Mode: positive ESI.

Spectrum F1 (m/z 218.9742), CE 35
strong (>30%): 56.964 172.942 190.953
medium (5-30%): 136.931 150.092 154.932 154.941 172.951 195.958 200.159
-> Reads as inorganic or metal-containing ion. (p = 0.80). RT = 879 s

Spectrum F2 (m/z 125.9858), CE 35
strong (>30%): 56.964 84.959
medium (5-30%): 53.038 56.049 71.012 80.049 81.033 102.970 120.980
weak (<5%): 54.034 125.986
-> Likely calcium adduct ion: CaC3H4NO2+. (p = 0.65) The spectrum may be mixed. RT = 882 s

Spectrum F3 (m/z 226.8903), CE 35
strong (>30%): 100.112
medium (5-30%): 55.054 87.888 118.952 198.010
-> Unassigned. The spectrum may be mixed. RT = 882 s

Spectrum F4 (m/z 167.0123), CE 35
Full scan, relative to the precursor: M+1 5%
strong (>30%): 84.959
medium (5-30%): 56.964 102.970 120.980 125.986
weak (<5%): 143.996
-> Reads as inorganic or metal-containing ion. (p = 0.80). RT = 880 s

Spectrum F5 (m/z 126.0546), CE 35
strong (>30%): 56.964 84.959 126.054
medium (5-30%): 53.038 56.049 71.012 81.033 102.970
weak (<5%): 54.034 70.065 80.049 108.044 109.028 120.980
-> Ion formula C6H8NO2+; adduct and structure open. Some main peaks are unassigned, so the spectrum may be mixed. The spectrum may be mixed. RT = 879 s

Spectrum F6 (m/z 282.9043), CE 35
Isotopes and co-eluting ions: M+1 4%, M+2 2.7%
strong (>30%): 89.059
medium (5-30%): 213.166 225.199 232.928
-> Reads as inorganic or metal-containing ion. This scan alone may not settle the call. (p = 0.78). RT = 880 s

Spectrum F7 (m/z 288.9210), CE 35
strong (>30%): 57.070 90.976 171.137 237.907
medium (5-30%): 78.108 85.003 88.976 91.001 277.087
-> Unknown. RT = 880 s

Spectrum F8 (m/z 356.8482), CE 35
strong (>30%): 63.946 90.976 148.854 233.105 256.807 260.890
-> Reads as inorganic or metal-containing ion. (p = 0.65). RT = 881 s

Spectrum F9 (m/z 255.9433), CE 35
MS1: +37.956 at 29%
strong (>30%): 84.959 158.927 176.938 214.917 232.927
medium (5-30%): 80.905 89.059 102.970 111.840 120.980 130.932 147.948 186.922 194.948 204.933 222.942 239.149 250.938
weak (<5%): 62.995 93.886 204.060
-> Reads as inorganic or metal-containing ion. (p = 0.80). RT = 881 s

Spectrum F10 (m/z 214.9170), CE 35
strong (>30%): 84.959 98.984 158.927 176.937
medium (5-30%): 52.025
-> Tentative composition C5HClNaO4S+. Some main peaks are unassigned, so the spectrum may be mixed. RT = 879 s

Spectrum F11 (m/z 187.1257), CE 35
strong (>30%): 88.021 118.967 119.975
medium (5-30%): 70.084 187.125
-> Ion formula C9H19N2S+; adduct and structure open. This scan alone may not settle the call. Some main peaks are unassigned, so the spectrum may be mixed. The spectrum may be mixed. RT = 879 s

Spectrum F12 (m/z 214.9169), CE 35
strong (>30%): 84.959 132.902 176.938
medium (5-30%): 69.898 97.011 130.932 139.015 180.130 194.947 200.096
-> Reads as inorganic or metal-containing ion. (p = 0.65). RT = 882 s

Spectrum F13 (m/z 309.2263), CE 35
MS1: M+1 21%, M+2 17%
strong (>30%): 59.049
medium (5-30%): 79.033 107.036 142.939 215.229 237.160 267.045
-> Ion formula C15H33O6+; adduct and structure open. This scan alone may not settle the call. Some main peaks are unassigned, so the spectrum may be mixed. RT = 880 s

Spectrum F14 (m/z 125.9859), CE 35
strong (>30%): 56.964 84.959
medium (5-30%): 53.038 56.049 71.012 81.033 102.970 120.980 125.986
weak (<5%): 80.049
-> Likely calcium adduct ion: CaC3H4NO2+. (p = 0.65) The spectrum may be mixed. RT = 878 s

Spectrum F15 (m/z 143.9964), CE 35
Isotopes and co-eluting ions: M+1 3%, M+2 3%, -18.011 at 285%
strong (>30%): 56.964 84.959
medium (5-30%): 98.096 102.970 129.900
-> Reads as inorganic or metal-containing ion. (p = 0.80). RT = 880 s

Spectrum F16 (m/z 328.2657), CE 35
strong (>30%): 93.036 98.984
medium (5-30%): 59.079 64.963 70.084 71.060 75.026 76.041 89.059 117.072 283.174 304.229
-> Unassigned. The spectrum may be mixed. RT = 881 s

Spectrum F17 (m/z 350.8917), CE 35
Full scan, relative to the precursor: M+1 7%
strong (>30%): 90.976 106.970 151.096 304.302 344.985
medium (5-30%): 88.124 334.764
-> Reads as inorganic or metal-containing ion. (p = 0.65). RT = 882 s

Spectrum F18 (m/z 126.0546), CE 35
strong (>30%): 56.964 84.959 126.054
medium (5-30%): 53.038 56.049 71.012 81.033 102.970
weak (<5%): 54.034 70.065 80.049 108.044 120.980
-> Ion formula C6H8NO2+; adduct and structure open. Some main peaks are unassigned, so the spectrum may be mixed. The spectrum may be mixed. RT = 883 s

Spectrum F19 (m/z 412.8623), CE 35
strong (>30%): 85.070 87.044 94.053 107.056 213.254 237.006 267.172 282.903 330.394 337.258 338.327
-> Reads as inorganic or metal-containing ion. This scan alone may not settle the call. (p = 0.78). RT = 881 s

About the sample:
Species: Homo sapiens
Instrument: Obitrap ID-X Tribrid
Run details: decomposition stage: Fresh; time: 2-10 days (fresh, pre-placement); method: HILIC, positive ESI, metabolomics; material: tibial bone; clinical group: deceased body donor
Project: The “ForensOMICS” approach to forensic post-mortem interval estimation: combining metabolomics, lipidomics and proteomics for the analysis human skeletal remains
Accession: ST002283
